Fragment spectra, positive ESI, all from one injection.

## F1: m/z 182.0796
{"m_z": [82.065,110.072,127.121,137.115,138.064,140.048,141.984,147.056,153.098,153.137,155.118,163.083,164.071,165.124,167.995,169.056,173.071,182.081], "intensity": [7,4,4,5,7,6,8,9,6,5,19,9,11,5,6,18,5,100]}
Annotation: Ion formula probably C9H12NO3+. This scan alone may not settle the call. Observed at 330 s.

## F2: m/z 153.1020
{"m_z": [104.958,107.058,110.058,111.065,122.083,123.089,135.089,138.062,153.101], "intensity": [8,8,9,10,15,20,19,7,100], "assignment": ["","C6H7N2+ (loss of C2H6O)","C6H8NO+ (loss of C2H5N)","","","C7H11N2+ (loss of CH2O)","C8H11N2+ (loss of H2O)","","C8H13N2O+ precursor"]}
Annotation: Likely formula C8H12N2O ([M+H]+, ion C8H13N2O+). This scan alone may not settle the call. Observed at 312 s.
Chance of each structure for C8H12N2O [M+H]+: 2-(3,6-dimethylpyrazin-2-yl)ethanol, Cc1cnc(C)c(CCO)n1, p=0.30; 2-(5,6-dimethylpyrazin-2-yl)ethanol, Cc1ncc(CCO)nc1C, p=0.06; Cc1cnc(CCO)c(C)n1 (in silico), p=0.05; none of these, p=0.59

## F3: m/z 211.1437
{"m_z": [86.095,98.059,110.059,112.027,112.042,114.090,121.035,127.998,154.073,155.086,157.013,157.081,167.152,175.015,178.114,183.151,194.111,211.144], "intensity": [11,6,2,2,2,3,1,1,7,2,1,1,2,1,1,8,2,100], "assignment": ["C5H12N+ (loss of C6H7NO2)","C5H8NO+ (loss of C6H11NO)","C6H8NO+ (loss of C5H11NO)","","","C6H12NO+ (loss of C5H7NO)","","","","","","","C10H19N2+ (loss of CO2)","","","","","C11H19N2O2+ precursor"]}
Annotation: Tentatively Cyclo(proline-leucine), CC(C)CC1NC(=O)C2CCCN2C1=O or a related isomer (C11H18N2O2, [M+H]+). Class: Carboxylic acids and derivatives. Observed at 312 s.
Chance of each structure for C11H18N2O2 [M+H]+: Cyclo(proline-leucine), CC(C)CC1NC(=O)C2CCCN2C1=O, p=0.57; CCCCC1NC(=O)C2CCCN2C1=O, p=0.07; none of these, p=0.36

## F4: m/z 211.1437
{"m_z": [84.080,86.096,87.100,98.061,102.968,114.099,137.069,138.125,140.057,154.072,156.150,166.125,170.070,183.150,189.080,196.142,204.999,211.144], "intensity": [3,15,2,5,2,2,2,3,3,7,2,3,2,5,2,2,2,100], "assignment": ["C5H10N+ (loss of C6H9NO2)","C5H12N+ (loss of C6H7NO2)","","C5H8NO+ (loss of C6H11NO)","","","C7H9N2O+ (loss of C4H10O)","C9H16N+ (loss of C2H3NO2)","","","","","","C10H19N2O+ (loss of CO)","","","","C11H19N2O2+ precursor"]}
Annotation: Ion formula probably C11H19N2O2+. Class: Carboxylic acids and derivatives. Observed at 333 s.
Chance of each structure for C11H18N2O2 [M+H]+: Cyclo(proline-leucine), CC(C)CC1NC(=O)C2CCCN2C1=O, p=0.09; CCCCC1NC(=O)C2CCCN2C1=O, p=0.06; none of these, p=0.85

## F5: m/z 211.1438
{"m_z": [84.079,86.095,87.102,98.058,114.095,125.098,128.088,137.075,137.134,138.129,154.073,155.077,158.028,167.121,183.141,189.076,195.087,211.144], "intensity": [2,13,2,11,3,2,2,2,2,5,11,1,2,1,4,2,2,100], "assignment": ["C5H10N+ (loss of C6H9NO2)","C5H12N+ (loss of C6H7NO2)","","C5H8NO+ (loss of C6H11NO)","","","","","","","","","","","","","","C11H19N2O2+ precursor"]}
Annotation: Ion formula probably C11H19N2O2+. Class: Carboxylic acids and derivatives. Observed at 313 s.
Chance of each structure for C11H18N2O2 [M+H]+: Cyclo(proline-leucine), CC(C)CC1NC(=O)C2CCCN2C1=O, p=0.43; CCCCC1NC(=O)C2CCCN2C1=O, p=0.07; none of these, p=0.50

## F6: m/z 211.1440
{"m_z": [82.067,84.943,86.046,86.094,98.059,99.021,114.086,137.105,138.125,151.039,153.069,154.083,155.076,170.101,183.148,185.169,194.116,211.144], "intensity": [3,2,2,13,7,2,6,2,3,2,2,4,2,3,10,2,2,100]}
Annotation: Composition C11H19N2O2+; not identified further. Observed at 329 s.

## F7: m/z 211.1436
{"m_z": [86.095,98.058,114.089,115.999,119.002,126.081,127.134,138.129,140.958,154.077,155.085,155.160,156.078,167.059,183.027,183.151,196.128,211.144], "intensity": [13,5,7,1,2,2,1,2,2,3,2,2,1,1,2,5,1,100], "assignment": ["C5H12N+ (loss of C6H7NO2)","C5H8NO+ (loss of C6H11NO)","C6H12NO+ (loss of C5H7NO)","","","","","","","","","","","","","","","C11H19N2O2+ precursor"]}
Annotation: Tentatively Cyclo(proline-leucine), CC(C)CC1NC(=O)C2CCCN2C1=O or a related isomer (C11H18N2O2, [M+H]+). Class: Carboxylic acids and derivatives. Observed at 331 s.
Chance of each structure for C11H18N2O2 [M+H]+: Cyclo(proline-leucine), CC(C)CC1NC(=O)C2CCCN2C1=O, p=0.57; CCCCC1NC(=O)C2CCCN2C1=O, p=0.16; none of these, p=0.27

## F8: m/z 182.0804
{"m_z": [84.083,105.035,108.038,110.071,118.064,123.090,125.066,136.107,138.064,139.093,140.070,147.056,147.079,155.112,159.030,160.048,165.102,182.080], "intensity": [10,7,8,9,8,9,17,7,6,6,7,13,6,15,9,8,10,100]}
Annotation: Ion formula probably C9H12NO3+. This scan alone may not settle the call. Observed at 329 s.

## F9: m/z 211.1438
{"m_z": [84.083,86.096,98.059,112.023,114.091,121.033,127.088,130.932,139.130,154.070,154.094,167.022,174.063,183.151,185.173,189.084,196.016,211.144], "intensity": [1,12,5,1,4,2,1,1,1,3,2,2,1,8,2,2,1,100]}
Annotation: Composition C11H19N2O2+; not identified further. Observed at 322 s.

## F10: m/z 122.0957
{"m_z": [105.069,106.067,115.003,122.094], "intensity": [100,4,10,14], "assignment": ["C8H9+ (loss of NH3)","","",""]}
Annotation: Ion formula probably C8H12N+. Observed at 310 s.

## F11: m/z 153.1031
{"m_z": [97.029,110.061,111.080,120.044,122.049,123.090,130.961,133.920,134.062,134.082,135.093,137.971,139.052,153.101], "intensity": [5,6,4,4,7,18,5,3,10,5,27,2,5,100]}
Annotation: Composition C8H13N2O+; not identified further. This scan alone may not settle the call. Observed at 311 s.

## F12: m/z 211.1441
{"m_z": [75.009,86.095,87.088,98.060,110.072,114.089,126.054,138.124,145.023,149.013,155.155,165.099,168.075,183.149,184.157,185.128,194.110,211.144], "intensity": [2,25,2,6,2,6,2,7,2,2,4,2,2,3,5,2,3,100], "assignment": ["","C5H12N+ (loss of C6H7NO2)","","C5H8NO+ (loss of C6H11NO)","","","C6H8NO2+ (loss of C5H11N)","","","","C9H19N2+ (loss of C2O2)","","","C10H19N2O+ (loss of CO)","","C9H17N2O2+ (loss of C2H2)","","C11H19N2O2+ precursor"]}
Annotation: Tentatively Cyclo(proline-leucine), CC(C)CC1NC(=O)C2CCCN2C1=O or a related isomer (C11H18N2O2, [M+H]+). Class: Carboxylic acids and derivatives. Observed at 330 s.
Chance of each structure for C11H18N2O2 [M+H]+: Cyclo(proline-leucine), CC(C)CC1NC(=O)C2CCCN2C1=O, p=0.34; CCCCC1NC(=O)C2CCCN2C1=O, p=0.09; none of these, p=0.57

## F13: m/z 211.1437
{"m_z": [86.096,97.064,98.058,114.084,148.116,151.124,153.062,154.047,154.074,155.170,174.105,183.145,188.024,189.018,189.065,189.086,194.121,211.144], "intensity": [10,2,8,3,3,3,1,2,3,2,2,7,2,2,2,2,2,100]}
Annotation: Tentatively Cyclo(proline-leucine), CC(C)CC1NC(=O)C2CCCN2C1=O or a related isomer (C11H18N2O2, [M+H]+). Observed at 318 s.

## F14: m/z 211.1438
{"m_z": [83.067,86.096,98.059,106.025,112.028,113.074,121.046,122.081,133.005,138.078,140.142,154.070,166.123,174.900,183.147,201.011,209.109,211.144], "intensity": [2,15,6,2,2,2,2,2,2,1,2,4,4,2,2,1,2,100], "assignment": ["","C5H12N+ (loss of C6H7NO2)","C5H8NO+ (loss of C6H11NO)","","","","","","","","C9H18N+ (loss of C2HNO2)","","C10H16NO+ (loss of CH3NO)","","C10H19N2O+ (loss of CO)","","","C11H19N2O2+ precursor"]}
Annotation: Ion formula probably C11H19N2O2+. Class: Carboxylic acids and derivatives. Observed at 337 s.
Chance of each structure for C11H18N2O2 [M+H]+: Cyclo(proline-leucine), CC(C)CC1NC(=O)C2CCCN2C1=O, p=0.07; CCCCC1NC(=O)C2CCCN2C1=O, p=0.05; none of these, p=0.88

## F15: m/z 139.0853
{"m_z": [80.945,93.036,97.996,109.076,110.089,116.971,121.076,139.085], "intensity": [2,4,6,16,5,4,32,100], "assignment": ["","","","C6H9N2+ (loss of CH2O)","","","C7H9N2+ (loss of H2O)","C7H11N2O+ precursor"]}
Annotation: Likely formula C7H10N2O ([M+H]+, ion C7H11N2O+). This scan alone may not settle the call. Observed at 336 s.
Chance of each structure for C7H10N2O [M+H]+: 2-(3-methylpyrazin-2-yl)ethanol, Cc1nccnc1CCO, p=0.24; 2-(6-methylpyrazin-2-yl)ethanol, Cc1cncc(CCO)n1, p=0.17; 2-(5-methylpyrazin-2-yl)ethanol, Cc1cnc(CCO)cn1, p=0.04; 3-(2-methyl-1H-imidazol-5-yl)prop-2-en-1-ol, Cc1ncc(C=CCO)[nH]1, p=0.03; none of these, p=0.52

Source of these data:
Organism: Escherichia coli
Acquired on: maXis 4G
This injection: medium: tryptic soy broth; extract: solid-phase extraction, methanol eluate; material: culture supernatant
Title: AMG Bloom Attack
Tags: bacteria, cultures, bloom
